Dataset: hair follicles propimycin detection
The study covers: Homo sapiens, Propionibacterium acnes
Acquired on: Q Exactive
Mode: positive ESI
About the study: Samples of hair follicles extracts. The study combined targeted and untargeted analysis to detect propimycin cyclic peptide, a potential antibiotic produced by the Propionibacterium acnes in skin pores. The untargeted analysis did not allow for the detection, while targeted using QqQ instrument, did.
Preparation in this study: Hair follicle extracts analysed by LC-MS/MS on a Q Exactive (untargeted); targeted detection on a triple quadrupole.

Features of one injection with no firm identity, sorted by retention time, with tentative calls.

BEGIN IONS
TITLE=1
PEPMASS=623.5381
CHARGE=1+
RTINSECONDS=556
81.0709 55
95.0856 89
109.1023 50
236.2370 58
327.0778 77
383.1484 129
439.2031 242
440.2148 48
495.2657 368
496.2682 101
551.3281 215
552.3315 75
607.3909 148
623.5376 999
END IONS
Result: Low-mass fragments fit 95.0856 C7H11+, 81.0709 C6H9+. Formula: undetermined. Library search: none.

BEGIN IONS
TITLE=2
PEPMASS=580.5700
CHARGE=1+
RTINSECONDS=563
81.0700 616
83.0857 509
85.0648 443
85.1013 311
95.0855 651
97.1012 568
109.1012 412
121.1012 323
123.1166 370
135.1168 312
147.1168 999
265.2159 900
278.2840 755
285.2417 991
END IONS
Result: Formula candidates: C37H74NO3+ (96% of fragment height). Assuming C37H74NO3+: peaks explained: 285.2417 C17H33O3+, 278.2840 C19H36N+, 265.2159 C17H29O2+, 147.1168 C11H15+, 109.1012 C8H13+, 97.1012 C7H13+, 95.0855 C7H11+, 85.1013 C6H13+, 85.0648 C5H9O+, 83.0857 C6H11+, 81.0700 C6H9+. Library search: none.

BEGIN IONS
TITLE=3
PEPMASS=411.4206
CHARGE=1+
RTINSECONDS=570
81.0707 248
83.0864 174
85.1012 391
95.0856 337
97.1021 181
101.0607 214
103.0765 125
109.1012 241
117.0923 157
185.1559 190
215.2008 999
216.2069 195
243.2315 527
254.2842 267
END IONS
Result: Best ion formula, uncertain: C27H55O2+. (p = 0.70).
Peaks:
m/z 81.0707 C6H9+
m/z 83.0864 C6H11+
m/z 85.1012 C6H13+
m/z 95.0856 C7H11+
m/z 97.1021 C7H13+
m/z 101.0607 C5H9O2+
m/z 109.1012 C8H13+
m/z 215.2008 C13H27O2+
m/z 243.2315 C15H31O2+
Chance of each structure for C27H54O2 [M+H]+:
0.06 tetradecyl 11-methyldodecanoate, CCCCCCCCCCCCCCOC(=O)CCCCCCCCCC(C)C
0.05 12-methyltridecyl 11-methyldodecanoate, CC(C)CCCCCCCCCCCOC(=O)CCCCCCCCCC(C)C
0.89 not listed

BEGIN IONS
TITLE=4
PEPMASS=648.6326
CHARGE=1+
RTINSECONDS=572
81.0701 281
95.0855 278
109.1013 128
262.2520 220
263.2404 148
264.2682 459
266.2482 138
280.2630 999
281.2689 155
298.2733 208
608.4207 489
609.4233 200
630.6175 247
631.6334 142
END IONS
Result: A weak lead: Cer 42:2;O2, C42H81NO3, [M+H]+. (p = 0.52).
Peaks:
m/z 81.0701 C6H9+
m/z 95.0855 C7H11+
m/z 109.1013 C8H13+
m/z 262.2520 C18H32N+
m/z 264.2682 C18H34N+
m/z 266.2482 C17H32NO+
m/z 280.2630 C18H34NO+
m/z 298.2733 C18H36NO2+
m/z 630.6175 C42H80NO2+ (H2O lost)

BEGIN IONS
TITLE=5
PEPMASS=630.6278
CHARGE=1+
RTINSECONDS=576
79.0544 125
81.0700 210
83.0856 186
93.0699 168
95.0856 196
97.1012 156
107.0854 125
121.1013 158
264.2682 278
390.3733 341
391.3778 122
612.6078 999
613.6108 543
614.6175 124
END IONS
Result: Low-mass fragments fit 107.0854 C8H11+, 97.1012 C7H13+, 95.0856 C7H11+, 93.0699 C7H9+, 83.0856 C6H11+, 81.0700 C6H9+, 79.0544 C6H7+. Formula: undetermined. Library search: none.

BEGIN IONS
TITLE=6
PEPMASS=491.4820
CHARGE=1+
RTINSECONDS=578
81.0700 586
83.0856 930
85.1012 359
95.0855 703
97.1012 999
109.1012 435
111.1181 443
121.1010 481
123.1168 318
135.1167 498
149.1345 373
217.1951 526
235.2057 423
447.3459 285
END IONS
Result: Formula candidates: C33H63O2+ (82% of fragment height). Assuming C33H63O2+: peaks explained: 235.2057 C16H27O+, 217.1951 C16H25+, 109.1012 C8H13+, 97.1012 C7H13+, 95.0855 C7H11+, 85.1012 C6H13+, 83.0856 C6H11+, 81.0700 C6H9+. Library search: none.

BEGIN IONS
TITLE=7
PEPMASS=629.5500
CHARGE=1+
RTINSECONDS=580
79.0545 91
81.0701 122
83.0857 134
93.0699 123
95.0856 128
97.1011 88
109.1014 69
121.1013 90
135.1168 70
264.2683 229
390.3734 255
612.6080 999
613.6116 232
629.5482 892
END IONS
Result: Best ion formula, uncertain: C41H73O4+.

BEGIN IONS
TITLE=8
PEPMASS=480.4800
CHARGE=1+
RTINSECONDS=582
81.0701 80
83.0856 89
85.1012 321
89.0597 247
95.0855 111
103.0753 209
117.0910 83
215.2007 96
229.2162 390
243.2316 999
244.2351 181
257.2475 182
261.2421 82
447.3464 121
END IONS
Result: Best ion formula, uncertain: C31H62NO2+. Another ion of the same compound would help confirm this. (p = 0.51).
Peaks:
m/z 81.0701 C6H9+
m/z 83.0856 C6H11+
m/z 85.1012 C6H13+
m/z 95.0855 C7H11+
m/z 103.0753 C5H11O2+
m/z 117.0910 C6H13O2+
m/z 215.2007 C13H27O2+
m/z 229.2162 C14H29O2+
m/z 243.2316 C15H31O2+
m/z 257.2475 C16H33O2+

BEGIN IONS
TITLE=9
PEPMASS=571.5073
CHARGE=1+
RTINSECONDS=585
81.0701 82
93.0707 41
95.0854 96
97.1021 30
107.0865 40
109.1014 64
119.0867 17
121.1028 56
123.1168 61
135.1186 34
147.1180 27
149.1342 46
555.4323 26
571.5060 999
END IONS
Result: Formula candidates: C38H67O3+ (56% of fragment height). Top candidate: [M+H]+ of C38H66O3. Assuming C38H67O3+: fragments: 109.1014 C8H13+, 107.0865 C8H11+, 97.1021 C7H13+, 95.0854 C7H11+, 93.0707 C7H9+, 81.0701 C6H9+. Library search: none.

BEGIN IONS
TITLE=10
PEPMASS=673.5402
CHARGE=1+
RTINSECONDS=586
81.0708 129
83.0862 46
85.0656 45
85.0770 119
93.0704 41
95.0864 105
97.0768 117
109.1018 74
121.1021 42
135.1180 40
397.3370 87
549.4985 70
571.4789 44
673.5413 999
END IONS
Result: Low-mass fragments fit 109.1018 C8H13+, 97.0768 C5H9N2+, 95.0864 C7H11+, 93.0704 C7H9+, 85.0770 C4H9N2+, 85.0656 C5H9O+, 83.0862 C6H11+, 81.0708 C6H9+. Formula: undetermined. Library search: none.

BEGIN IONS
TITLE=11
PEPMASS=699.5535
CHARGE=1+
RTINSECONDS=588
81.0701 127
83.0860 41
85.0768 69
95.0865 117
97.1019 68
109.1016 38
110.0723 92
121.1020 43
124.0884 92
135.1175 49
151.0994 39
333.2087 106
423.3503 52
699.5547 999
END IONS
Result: Low-mass fragments fit 109.1016 C8H13+, 97.1019 C7H13+, 95.0865 C7H11+, 85.0768 C4H9N2+, 83.0860 C6H11+, 81.0701 C6H9+. Formula: undetermined. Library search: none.

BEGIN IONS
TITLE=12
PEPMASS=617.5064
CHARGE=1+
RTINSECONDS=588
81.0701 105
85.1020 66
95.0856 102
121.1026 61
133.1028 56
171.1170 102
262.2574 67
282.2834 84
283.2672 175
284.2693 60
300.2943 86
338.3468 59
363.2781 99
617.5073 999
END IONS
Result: Low-mass fragments fit 171.1170 C13H15+, 95.0856 C7H11+, 85.1020 C6H13+, 81.0701 C6H9+. Formula: undetermined. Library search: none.

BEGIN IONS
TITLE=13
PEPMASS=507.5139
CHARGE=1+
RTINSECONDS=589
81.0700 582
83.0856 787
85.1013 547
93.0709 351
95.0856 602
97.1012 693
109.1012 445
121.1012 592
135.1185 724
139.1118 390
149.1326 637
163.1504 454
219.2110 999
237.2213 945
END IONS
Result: Likely formula C34H66O2 ([M+H]+, ion C34H67O2+). (p = 0.74).
Peaks:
m/z 81.0700 C6H9+
m/z 83.0856 C6H11+
m/z 85.1013 C6H13+
m/z 93.0709 C7H9+
m/z 95.0856 C7H11+
m/z 97.1012 C7H13+
m/z 109.1012 C8H13+
m/z 139.1118 C9H15O+
m/z 149.1326 C11H17+
m/z 219.2110 C16H27+
m/z 237.2213 C16H29O+
Chance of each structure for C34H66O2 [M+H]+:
0.13 CCCCCCCCC=CCCCCCC(=O)OCCCCCCCCCCCCCCCCCC (in silico)
0.87 not listed

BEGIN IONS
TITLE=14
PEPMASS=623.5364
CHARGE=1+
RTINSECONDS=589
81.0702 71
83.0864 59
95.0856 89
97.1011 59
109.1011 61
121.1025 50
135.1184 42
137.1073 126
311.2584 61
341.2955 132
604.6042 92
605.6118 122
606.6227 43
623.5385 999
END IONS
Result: Best ion formula, uncertain: C37H71N2O5+. Another ion of the same compound would help confirm this. (p = 0.83).
Peaks:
m/z 81.0702 C6H9+
m/z 83.0864 C6H11+
m/z 95.0856 C7H11+
m/z 97.1011 C7H13+
m/z 109.1011 C8H13+
m/z 137.1073 C8H13N2+
m/z 311.2584 C19H35O3+
m/z 341.2955 C23H37N2+
m/z 623.5385 C37H71N2O5+ precursor

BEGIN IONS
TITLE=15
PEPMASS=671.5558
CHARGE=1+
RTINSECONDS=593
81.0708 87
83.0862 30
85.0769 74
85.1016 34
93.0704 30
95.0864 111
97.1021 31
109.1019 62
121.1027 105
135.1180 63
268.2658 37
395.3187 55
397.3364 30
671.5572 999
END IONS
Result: Low-mass fragments fit 109.1019 C8H13+, 97.1021 C7H13+, 95.0864 C7H11+, 93.0704 C7H9+, 85.1016 C6H13+, 85.0769 C4H9N2+, 83.0862 C6H11+, 81.0708 C6H9+. Formula: undetermined. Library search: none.

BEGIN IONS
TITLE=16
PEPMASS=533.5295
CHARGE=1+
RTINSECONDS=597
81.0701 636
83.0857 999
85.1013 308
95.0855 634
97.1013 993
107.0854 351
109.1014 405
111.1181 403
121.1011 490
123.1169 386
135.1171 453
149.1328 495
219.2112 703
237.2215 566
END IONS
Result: Likely formula C36H68O2 ([M+H]+, ion C36H69O2+). Class: Fatty Acyls. (p = 0.74).
Peaks:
m/z 81.0701 C6H9+
m/z 83.0857 C6H11+
m/z 85.1013 C6H13+
m/z 95.0855 C7H11+
m/z 97.1013 C7H13+
m/z 107.0854 C8H11+
m/z 109.1014 C8H13+
m/z 149.1328 C11H17+
m/z 219.2112 C16H27+
m/z 237.2215 C16H29O+
Chance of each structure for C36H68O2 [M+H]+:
0.44 [(Z)-icos-8-enyl] (Z)-hexadec-6-enoate, CCCCCCCCCC=CCCCCC(=O)OCCCCCCCC=CCCCCCCCCCCC
0.56 not listed

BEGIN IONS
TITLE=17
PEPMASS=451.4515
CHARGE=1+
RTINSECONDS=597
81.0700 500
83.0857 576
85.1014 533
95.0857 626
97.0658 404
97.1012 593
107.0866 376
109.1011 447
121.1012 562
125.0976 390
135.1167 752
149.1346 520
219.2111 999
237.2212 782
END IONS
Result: Best ion formula, uncertain: C30H59O2+. (p = 0.62).
Peaks:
m/z 81.0700 C6H9+
m/z 83.0857 C6H11+
m/z 85.1014 C6H13+
m/z 95.0857 C7H11+
m/z 97.0658 C6H9O+
m/z 97.1012 C7H13+
m/z 109.1011 C8H13+
m/z 219.2111 C16H27+
m/z 237.2212 C16H29O+

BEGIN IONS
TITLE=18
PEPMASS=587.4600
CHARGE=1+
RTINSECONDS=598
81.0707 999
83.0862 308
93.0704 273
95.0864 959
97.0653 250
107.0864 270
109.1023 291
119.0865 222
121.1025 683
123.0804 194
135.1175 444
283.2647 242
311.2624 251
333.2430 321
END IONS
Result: Low-mass fragments fit 119.0865 C9H11+, 107.0864 C8H11+, 97.0653 C6H9O+, 95.0864 C7H11+, 93.0704 C7H9+, 83.0862 C6H11+, 81.0707 C6H9+. Formula: undetermined. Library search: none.
